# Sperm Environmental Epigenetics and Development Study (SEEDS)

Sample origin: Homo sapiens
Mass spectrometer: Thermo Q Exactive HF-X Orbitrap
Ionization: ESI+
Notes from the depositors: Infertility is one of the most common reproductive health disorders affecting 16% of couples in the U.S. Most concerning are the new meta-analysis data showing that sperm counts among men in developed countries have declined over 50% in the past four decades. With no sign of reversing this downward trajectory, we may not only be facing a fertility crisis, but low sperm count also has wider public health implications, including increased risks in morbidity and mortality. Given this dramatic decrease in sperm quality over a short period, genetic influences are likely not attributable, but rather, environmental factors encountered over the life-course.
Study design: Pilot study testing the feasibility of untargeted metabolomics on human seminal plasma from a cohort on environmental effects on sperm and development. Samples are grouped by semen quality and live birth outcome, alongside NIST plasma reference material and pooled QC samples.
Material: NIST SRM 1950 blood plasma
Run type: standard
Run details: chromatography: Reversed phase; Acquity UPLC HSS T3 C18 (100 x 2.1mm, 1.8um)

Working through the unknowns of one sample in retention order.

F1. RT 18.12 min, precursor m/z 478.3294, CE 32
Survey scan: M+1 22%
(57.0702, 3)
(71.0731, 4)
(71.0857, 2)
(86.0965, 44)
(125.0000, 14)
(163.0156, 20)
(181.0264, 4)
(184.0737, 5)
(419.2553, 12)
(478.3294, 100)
Probably LPC 16:0, C24H50NO7P, as [M+H-H2O]+. (p = 0.82).
Annotated peaks: 57.0702 = C4H9+ | 71.0857 = C5H11+ | 86.0965 = C5H12N+ | 125.0000 = C2H6O4P+ | 163.0156 = C5H8O4P+ | 181.0264 = C5H10O5P+ | 184.0737 = C5H15NO4P+ | 419.2553 = C21H40O6P+ | 478.3294 = C24H49NO6P+ precursor

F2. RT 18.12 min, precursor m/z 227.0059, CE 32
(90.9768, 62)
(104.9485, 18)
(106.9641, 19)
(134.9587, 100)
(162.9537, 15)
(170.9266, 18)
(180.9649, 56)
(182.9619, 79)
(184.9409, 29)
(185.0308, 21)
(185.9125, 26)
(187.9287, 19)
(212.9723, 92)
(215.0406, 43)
Likely inorganic or metal-containing ion. (p = 0.80) The spectrum may be mixed.

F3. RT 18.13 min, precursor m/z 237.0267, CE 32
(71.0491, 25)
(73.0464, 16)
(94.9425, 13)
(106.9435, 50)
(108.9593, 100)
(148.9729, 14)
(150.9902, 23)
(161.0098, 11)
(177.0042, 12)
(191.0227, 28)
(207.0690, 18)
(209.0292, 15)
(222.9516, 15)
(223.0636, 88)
By mass alone: 71.0491 C4H7O+. The spectrum may be mixed.

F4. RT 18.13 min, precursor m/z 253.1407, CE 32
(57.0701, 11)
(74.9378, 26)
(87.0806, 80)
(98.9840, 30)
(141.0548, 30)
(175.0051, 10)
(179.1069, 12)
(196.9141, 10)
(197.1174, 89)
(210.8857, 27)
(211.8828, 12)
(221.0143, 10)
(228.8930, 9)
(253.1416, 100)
By mass alone: 87.0806 C5H11O+, 57.0701 C4H9+. The spectrum may be mixed.

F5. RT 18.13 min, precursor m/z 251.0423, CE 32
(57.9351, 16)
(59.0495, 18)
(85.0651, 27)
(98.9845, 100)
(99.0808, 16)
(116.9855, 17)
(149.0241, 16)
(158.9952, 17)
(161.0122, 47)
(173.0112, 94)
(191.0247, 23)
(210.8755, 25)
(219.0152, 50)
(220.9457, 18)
Neutral losses: CH4O to 219.0152. By mass alone: 99.0808 C6H11O+, 85.0651 C5H9O+, 59.0495 C3H7O+. The spectrum may be mixed.

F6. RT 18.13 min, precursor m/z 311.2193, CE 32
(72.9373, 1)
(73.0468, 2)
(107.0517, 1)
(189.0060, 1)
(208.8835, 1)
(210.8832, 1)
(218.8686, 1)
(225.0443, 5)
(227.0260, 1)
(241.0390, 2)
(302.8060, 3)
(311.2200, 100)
Likely siloxane background ion. (p = 0.95)

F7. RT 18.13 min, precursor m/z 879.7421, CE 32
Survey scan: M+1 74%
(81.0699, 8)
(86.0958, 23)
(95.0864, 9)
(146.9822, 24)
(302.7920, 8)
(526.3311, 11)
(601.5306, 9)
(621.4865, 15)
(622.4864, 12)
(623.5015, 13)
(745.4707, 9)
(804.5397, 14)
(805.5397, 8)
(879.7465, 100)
By mass alone: 81.0699 C6H9+.

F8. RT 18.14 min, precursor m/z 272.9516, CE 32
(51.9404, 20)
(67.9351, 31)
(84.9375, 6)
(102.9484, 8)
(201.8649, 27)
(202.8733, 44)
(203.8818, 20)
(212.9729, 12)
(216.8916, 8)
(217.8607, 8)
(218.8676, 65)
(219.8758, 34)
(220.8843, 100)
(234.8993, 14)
Likely inorganic or metal-containing ion. (p = 0.80) The spectrum may be mixed.

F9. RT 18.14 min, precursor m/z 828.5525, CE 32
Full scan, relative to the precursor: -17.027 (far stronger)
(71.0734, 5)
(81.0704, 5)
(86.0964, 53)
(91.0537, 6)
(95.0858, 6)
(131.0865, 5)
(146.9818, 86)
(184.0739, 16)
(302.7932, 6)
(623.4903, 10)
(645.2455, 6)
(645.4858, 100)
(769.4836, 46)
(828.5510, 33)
Likely formula C46H80NO8P ([M+Na]+, ion C46H80NNaO8P+). Likely class: Glycerophospholipids. (p = 0.82).
Annotated peaks: 81.0704 = C6H9+ | 86.0964 = C5H12N+ | 91.0537 = C7H7+ | 95.0858 = C7H11+ | 131.0865 = C10H11+ | 146.9818 = C2H5NaO4P+ | 828.5510 = C46H80NNaO8P+ precursor

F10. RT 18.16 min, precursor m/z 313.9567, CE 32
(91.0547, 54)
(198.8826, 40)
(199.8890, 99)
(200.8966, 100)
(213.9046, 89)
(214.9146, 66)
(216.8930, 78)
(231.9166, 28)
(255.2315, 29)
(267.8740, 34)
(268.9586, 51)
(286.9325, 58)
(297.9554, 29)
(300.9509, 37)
Likely inorganic or metal-containing ion. (p = 0.80)

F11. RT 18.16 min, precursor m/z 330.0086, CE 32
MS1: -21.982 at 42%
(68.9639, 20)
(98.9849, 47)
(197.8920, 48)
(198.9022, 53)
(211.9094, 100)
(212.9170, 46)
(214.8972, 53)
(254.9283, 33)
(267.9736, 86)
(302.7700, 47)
Likely inorganic or metal-containing ion. (p = 0.80)

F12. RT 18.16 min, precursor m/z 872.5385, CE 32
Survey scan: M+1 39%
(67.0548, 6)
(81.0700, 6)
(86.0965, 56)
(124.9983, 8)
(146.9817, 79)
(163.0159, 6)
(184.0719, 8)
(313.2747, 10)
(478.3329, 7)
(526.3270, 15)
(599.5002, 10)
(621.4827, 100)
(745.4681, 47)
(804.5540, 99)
By mass alone: 86.0965 C5H12N+, 81.0700 C6H9+, 67.0548 C5H7+.

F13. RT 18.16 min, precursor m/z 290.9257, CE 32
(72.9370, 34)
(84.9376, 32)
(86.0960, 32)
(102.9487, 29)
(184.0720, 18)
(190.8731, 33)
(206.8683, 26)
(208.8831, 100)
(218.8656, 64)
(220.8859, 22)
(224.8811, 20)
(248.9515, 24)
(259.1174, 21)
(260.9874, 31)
Likely inorganic or metal-containing ion. (p = 0.80) The spectrum may be mixed.

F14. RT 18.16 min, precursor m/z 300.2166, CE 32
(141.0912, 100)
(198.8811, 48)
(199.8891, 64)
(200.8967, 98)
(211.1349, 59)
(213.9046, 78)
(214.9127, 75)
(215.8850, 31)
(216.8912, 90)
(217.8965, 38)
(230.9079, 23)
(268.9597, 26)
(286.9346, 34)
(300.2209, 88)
By mass alone: 141.0912 C8H13O2+. The spectrum may be mixed.

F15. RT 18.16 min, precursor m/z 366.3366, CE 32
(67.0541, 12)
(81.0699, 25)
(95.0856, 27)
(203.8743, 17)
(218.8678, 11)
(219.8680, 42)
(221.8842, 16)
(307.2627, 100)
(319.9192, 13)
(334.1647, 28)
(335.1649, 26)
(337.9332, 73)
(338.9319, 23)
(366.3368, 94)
Likely formula C23H44NO2 ([M]+, ion C23H44NO2+). The spectrum may be mixed.
